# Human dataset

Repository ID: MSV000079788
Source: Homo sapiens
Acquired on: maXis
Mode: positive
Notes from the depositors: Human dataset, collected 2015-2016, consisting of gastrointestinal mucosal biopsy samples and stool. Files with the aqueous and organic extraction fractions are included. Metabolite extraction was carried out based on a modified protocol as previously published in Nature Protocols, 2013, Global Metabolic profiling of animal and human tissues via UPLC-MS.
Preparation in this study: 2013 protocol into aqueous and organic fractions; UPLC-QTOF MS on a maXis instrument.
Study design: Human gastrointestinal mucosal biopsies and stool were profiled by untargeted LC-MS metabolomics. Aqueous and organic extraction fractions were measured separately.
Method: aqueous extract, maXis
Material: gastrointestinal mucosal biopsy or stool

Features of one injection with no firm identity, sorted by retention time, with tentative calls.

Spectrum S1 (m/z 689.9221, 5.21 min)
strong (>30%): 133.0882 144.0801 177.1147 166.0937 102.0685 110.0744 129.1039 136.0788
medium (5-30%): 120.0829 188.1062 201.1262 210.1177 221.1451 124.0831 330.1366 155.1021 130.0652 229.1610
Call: Fragments with one fitting formula: 144.0801 C10H10N+, 130.0652 C9H8N+. No confident formula. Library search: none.

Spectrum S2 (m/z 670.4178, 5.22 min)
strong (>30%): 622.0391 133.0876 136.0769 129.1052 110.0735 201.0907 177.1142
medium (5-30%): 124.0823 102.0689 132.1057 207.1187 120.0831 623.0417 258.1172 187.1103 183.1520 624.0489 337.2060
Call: No confident formula. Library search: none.

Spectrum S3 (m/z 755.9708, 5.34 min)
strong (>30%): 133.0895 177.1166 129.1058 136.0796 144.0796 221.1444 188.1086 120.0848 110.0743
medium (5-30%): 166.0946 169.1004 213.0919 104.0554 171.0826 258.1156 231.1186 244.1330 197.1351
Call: Fragments with one fitting formula: 169.1004 C13H13+. No confident formula. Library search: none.
